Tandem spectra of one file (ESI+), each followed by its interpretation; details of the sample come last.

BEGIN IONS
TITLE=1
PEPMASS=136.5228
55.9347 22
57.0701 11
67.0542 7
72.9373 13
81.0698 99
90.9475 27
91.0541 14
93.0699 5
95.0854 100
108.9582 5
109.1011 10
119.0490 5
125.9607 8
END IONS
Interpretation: Unknown. Retention time: 5.2 min.

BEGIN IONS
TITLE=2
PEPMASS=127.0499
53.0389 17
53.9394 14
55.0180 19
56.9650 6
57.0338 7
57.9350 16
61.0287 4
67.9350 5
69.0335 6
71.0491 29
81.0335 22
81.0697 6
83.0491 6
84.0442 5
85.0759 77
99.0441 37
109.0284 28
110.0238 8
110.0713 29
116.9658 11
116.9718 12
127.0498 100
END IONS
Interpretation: Ion C5H7N2O2+, likely [M+H]+ of C5H6N2O2; structure open. Retention time: 5.3 min.

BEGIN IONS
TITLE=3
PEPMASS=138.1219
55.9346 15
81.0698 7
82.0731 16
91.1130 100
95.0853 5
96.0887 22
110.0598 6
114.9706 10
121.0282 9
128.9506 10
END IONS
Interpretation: Unknown. Retention time: 5.3 min.

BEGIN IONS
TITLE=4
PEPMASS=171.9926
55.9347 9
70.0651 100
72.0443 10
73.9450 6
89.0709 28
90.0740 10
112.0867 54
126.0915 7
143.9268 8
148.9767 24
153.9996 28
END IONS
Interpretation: Unknown. Retention time: 5.3 min.

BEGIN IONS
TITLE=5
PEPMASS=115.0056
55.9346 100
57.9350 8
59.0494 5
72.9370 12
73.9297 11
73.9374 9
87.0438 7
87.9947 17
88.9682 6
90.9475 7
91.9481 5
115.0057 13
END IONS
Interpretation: Composition C4H4ClN2+; not identified further. Possibly formed in the source. Much of the strong signal is not assigned to this ion. Retention time: 5.4 min.

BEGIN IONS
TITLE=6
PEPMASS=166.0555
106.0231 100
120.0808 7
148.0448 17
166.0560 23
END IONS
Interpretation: Mass differences fit H2O to 148.0448. Small ions: 120.0808 C8H10N+. Retention time: 5.4 min.

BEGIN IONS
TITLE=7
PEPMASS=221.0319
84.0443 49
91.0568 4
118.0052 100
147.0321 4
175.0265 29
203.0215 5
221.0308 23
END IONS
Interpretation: Tentative composition C7H10ClN2O4+. Retention time: 5.5 min.
Fragment ions: 84.0443 C4H6NO+ (loss of C3H4ClNO3); 118.0052 C4H5ClNO+ (loss of C3H5NO3); 147.0321 C5H8ClN2O+ (loss of C2H2O3); 175.0265 C6H8ClN2O2+ (loss of CH2O2); 203.0215 C7H8ClN2O3+ (loss of H2O); 221.0308 C7H10ClN2O4+ (precursor)

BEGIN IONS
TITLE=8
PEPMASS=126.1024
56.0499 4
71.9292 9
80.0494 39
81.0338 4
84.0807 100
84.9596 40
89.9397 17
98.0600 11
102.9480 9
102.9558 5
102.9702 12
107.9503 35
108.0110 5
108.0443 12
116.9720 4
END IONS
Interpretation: Tentative composition C6H12N3+. Another ion of the same compound would help confirm this. Retention time: 5.6 min.
Fragment ions: 56.0499 C3H6N+ (loss of C3H6N2); 80.0494 C5H6N+ (loss of CH6N2); 84.0807 C5H10N+ (loss of CH2N2)

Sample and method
Organism or sample type: Homo sapiens
Sample metadata: material: serum; method: LC-MS/MS positive, data-dependent MS2 setting IE2
Data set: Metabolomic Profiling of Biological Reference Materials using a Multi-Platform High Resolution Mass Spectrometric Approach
